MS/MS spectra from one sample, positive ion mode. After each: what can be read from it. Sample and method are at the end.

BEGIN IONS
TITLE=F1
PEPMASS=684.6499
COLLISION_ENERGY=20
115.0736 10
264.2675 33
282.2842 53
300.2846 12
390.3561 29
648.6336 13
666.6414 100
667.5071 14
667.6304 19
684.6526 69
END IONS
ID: Tentatively the lipid Cer 42:0;O4 (C42H85NO5, [M+H]+). Retention time: 366 s.
Assigned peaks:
  684.6526 C42H86NO5+ (precursor)
  666.6414 C42H84NO4+ loss of H2O
  648.6336 C42H82NO3+ loss of 2 H2O
  390.3561 C22H48NO4+
  264.2675 C18H34N+

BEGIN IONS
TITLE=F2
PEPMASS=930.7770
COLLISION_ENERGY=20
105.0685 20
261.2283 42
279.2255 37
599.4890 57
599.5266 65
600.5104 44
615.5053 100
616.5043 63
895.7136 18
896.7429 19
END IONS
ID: Best ion formula, uncertain: C57H104NO8+. Retention time: 367 s.
Assigned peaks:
  599.5266 C36H71O6+
  599.4890 C35H67O7+

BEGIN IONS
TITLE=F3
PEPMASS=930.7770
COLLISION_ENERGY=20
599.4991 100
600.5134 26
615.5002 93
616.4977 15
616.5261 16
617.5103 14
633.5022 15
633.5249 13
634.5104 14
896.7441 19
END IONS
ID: Likely formula C57H100O8 ([M+NH4]+, ion C57H104NO8+). Likely class: Glycerolipids. Retention time: 367 s.
Assigned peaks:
  633.5249 C36H73O8+
  617.5103 C39H69O5+
  616.4977 C38H66NO5+
  615.5002 C39H67O5+
  599.4991 C39H67O4+

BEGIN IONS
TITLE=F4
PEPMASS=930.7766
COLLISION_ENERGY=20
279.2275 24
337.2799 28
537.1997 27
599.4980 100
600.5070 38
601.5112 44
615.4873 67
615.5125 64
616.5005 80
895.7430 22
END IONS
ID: Best ion formula, uncertain: C57H104NO8+. A better scan would help confirm this. Retention time: 367 s.

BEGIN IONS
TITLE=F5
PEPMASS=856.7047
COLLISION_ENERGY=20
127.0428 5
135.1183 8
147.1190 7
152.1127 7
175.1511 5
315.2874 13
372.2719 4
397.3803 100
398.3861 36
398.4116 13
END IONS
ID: [M+NH4]+ of C53H90O7; probably CCCCCC=CCC=CCCCCCCCC(=O)OCC1OC(OC2CCC3(C)C(=CCC4C3CCC3(C)C(C(C)CCC(CC)C(C)C)CCC43)C2)C(O)C(O)C1O or a near isomer. Likely class: Steroids and steroid derivatives. Retention time: 368 s.
Structure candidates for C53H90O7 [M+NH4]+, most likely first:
  CCCCCC=CCC=CCCCCCCCC(=O)OCC1OC(OC2CCC3(C)C(=CCC4C3CCC3(C)C(C(C)CCC(CC)C(C)C)CCC43)C2)C(O)C(O)C1O, p=0.45
  CCCCCCCCCC=CCCCCCCCC(=O)OCC1OC(OC2CCC3(C)C(=CCC4C3CCC3(C)C(C(C)C=CC(C)C(C)C)CCC43)C2)C(O)C(O)C1O, p=0.07
  CCCCCCC=CCC=CCCCCCCCC(=O)OCC1OC(OC2CCC3(C)C(=CCC4C3CCC3(C)C(C(C)CCC(C)C(C)C)CCC43)C2)C(O)C(O)C1O, p=0.05
  CCCCCCC=CCC=CCCCCCCC(=O)OCC1OC(OC2CCC3(C)C(=CCC4C3CCC3(C)C(C(C)CCC(CC)C(C)C)CCC43)C2)C(O)C(O)C1O, p=0.04
  none of these, p=0.39
Assigned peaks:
  397.3803 C29H49+
  372.2719 C20H38NO5+
  315.2874 C19H39O3+

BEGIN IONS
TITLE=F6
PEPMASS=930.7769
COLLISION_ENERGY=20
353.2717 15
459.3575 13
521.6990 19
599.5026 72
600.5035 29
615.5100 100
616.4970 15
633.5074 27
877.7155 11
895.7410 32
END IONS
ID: Best ion formula, uncertain: C57H104NO8+. Retention time: 368 s.
Assigned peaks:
  895.7410 C57H99O7+ loss of H2O + NH3
  633.5074 C39H69O6+
  616.4970 C38H66NO5+
  599.5026 C39H67O4+

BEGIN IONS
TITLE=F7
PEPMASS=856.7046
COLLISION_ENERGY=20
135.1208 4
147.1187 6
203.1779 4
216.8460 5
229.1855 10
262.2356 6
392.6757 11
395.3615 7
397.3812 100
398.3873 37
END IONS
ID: [M+NH4]+ of C53H90O7; probably CCCCCC=CCC=CCCCCCCCC(=O)OCC1OC(OC2CCC3(C)C(=CCC4C3CCC3(C)C(C(C)CCC(CC)C(C)C)CCC43)C2)C(O)C(O)C1O or a near isomer. Likely class: Steroids and steroid derivatives. Retention time: 369 s.
Structure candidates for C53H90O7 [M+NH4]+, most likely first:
  CCCCCC=CCC=CCCCCCCCC(=O)OCC1OC(OC2CCC3(C)C(=CCC4C3CCC3(C)C(C(C)CCC(CC)C(C)C)CCC43)C2)C(O)C(O)C1O, p=0.38
  CCCCCCC=CCC=CCCCCCCC(=O)OCC1OC(OC2CCC3(C)C(=CCC4C3CCC3(C)C(C(C)CCC(CC)C(C)C)CCC43)C2)C(O)C(O)C1O, p=0.04
  CCCCCCC=CCC=CCCCCCCCC(=O)OCC1OC(OC2CCC3(C)C(=CCC4C3CCC3(C)C(C(C)CCC(C)C(C)C)CCC43)C2)C(O)C(O)C1O, p=0.03
  none of these, p=0.55
Assigned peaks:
  397.3812 C29H49+
  262.2356 C14H32NO3+
  203.1779 C15H23+

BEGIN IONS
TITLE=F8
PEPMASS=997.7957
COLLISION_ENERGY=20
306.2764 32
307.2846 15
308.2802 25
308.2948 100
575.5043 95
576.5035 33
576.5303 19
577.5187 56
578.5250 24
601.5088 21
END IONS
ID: [M+NH4]+ of C57H106NO9P; a weak lead is CCCC=CCC=CCCCCCCCC(=O)OC(COC(=O)CCCCCCCCCCCCCCCCC)COP(=O)(O)OCCNC(=O)CCCCCCCCCC=CCCCCCC or something close to it. This ion alone may not settle the call. Retention time: 369 s.
Assigned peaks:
  308.2948 C20H38NO+

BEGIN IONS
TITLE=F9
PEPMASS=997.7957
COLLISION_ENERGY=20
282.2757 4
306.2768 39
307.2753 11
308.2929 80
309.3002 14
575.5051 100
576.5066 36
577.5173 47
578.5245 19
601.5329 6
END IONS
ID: [M+NH4]+ of C57H106NO9P; a weak lead is CCCC=CCC=CCCCCCCCC(=O)OC(COC(=O)CCCCCCCCCCCCCCCCC)COP(=O)(O)OCCNC(=O)CCCCCCCCCC=CCCCCCC or something close to it. This ion alone may not settle the call. Retention time: 369 s.
Assigned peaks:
  578.5245 C33H73NO4P+
  308.2929 C20H38NO+
  306.2768 C20H36NO+

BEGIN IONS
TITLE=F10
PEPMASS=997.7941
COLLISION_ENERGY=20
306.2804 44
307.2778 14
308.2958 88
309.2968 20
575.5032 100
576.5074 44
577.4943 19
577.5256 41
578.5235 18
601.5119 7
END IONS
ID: Best ion formula, uncertain: C57H110N2O9P+. This ion alone may not settle the call. Retention time: 370 s.
Assigned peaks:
  578.5235 C33H73NO4P+
  308.2958 C20H38NO+
  306.2804 C20H36NO+

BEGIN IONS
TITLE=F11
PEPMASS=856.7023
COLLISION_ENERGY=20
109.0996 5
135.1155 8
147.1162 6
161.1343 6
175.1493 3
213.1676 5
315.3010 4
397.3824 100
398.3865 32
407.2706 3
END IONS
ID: Likely formula C53H90O7 ([M+NH4]+, ion C53H94NO7+). Likely class: Steroids and steroid derivatives. Retention time: 370 s.
Structure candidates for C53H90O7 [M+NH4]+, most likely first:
  CCCCCC=CCC=CCCCCCCCC(=O)OCC1OC(OC2CCC3(C)C(=CCC4C3CCC3(C)C(C(C)CCC(CC)C(C)C)CCC43)C2)C(O)C(O)C1O, p=0.30
  CCCCCC=CCC=CCCCCCCCC(=O)OC1C(O)C(CO)OC(OC2CCC3(C)C(=CCC4C3CCC3(C)C(C(C)CCC(CC)C(C)C)CCC43)C2)C1O, p=0.05
  CCC=CCC=CCC=CCCCCCCCC(=O)OCC(O)C(O)C(O)C(O)COC1CCC2(C)C(=CCC3C2CCC2(C)C(C(C)CCC(CC)C(C)C)CCC32)C1 (in silico), p=0.04
  none of these, p=0.61
Assigned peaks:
  397.3824 C29H49+
  147.1162 C11H15+
  135.1155 C10H15+

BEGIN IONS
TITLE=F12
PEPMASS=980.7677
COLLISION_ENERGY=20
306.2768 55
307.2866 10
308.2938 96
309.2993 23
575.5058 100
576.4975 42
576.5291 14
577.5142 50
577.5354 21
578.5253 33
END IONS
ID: [M+H]+ of C57H106NO9P; a weak lead is CCCC=CCC=CCCCCCCCC(=O)OC(COC(=O)CCCCCCCCCCCCCCCCC)COP(=O)(O)OCCNC(=O)CCCCCCCCCC=CCCCCCC or something close to it. Likely class: Glycerophospholipids. Retention time: 370 s.
Structure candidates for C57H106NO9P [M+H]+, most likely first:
  CCCCCC=CCC=CCCCCCCCC(=O)NCCOP(=O)(O)OCC(COC(=O)CCCCCCCCCCCCCCC)OC(=O)CCCCCCCC=CCCCCCCCC, p=0.09
  CCCC=CCC=CCCCCCCCC(=O)OC(COC(=O)CCCCCCCCCCCCCCCCC)COP(=O)(O)OCCNC(=O)CCCCCCCCCC=CCCCCCC, p=0.06
  none of these, p=0.85
Assigned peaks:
  576.4975 C36H66NO4+
  575.5058 C37H67O4+
  308.2938 C20H38NO+
  306.2768 C20H36NO+

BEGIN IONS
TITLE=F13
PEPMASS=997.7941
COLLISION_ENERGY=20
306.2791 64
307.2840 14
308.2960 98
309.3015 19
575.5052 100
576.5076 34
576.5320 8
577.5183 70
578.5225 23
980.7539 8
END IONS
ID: Likely formula C57H106NO9P ([M+NH4]+, ion C57H110N2O9P+). This ion alone may not settle the call. Retention time: 370 s.
Assigned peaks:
  576.5320 C37H70NO3+
  308.2960 C20H38NO+
  306.2791 C20H36NO+

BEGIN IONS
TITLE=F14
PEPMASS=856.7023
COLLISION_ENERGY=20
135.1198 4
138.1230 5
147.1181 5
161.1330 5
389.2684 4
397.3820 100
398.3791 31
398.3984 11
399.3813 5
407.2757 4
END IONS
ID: Best ion formula, uncertain: C53H94NO7+. Likely class: Steroids and steroid derivatives. Retention time: 370 s.
Assigned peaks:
  398.3984 C25H52NO2+
  398.3791 C28H48N+
  397.3820 C29H49+
  389.2684 C24H37O4+
  161.1330 C12H17+
  147.1181 C11H15+

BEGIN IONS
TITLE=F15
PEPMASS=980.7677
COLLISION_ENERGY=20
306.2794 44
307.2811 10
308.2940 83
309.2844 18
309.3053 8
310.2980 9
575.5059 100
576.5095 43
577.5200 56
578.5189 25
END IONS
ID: [M+H]+ of C57H106NO9P; a weak lead is CCCC=CCC=CCCCCCCCC(=O)OC(COC(=O)CCCCCCCCCCCCCCCCC)COP(=O)(O)OCCNC(=O)CCCCCCCCCC=CCCCCCC or something close to it. Likely class: Glycerophospholipids. Retention time: 370 s.
Structure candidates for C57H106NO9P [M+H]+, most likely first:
  CCCCCC=CCC=CCCCCCCCC(=O)NCCOP(=O)(O)OCC(COC(=O)CCCCCCCCCCCCCCC)OC(=O)CCCCCCCC=CCCCCCCCC, p=0.09
  CCCC=CCC=CCCCCCCCC(=O)OC(COC(=O)CCCCCCCCCCCCCCCCC)COP(=O)(O)OCCNC(=O)CCCCCCCCCC=CCCCCCC, p=0.06
  none of these, p=0.85
Assigned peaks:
  577.5200 C37H69O4+
  575.5059 C37H67O4+
  308.2940 C20H38NO+
  306.2794 C20H36NO+

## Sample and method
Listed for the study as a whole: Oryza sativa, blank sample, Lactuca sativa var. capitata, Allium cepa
Instrument: Waters Xevo G2 Q-Tof
Run details: organism: Triticum aestivum; cultivar: Nanbu komugi; tissue: Endosperm
Dataset: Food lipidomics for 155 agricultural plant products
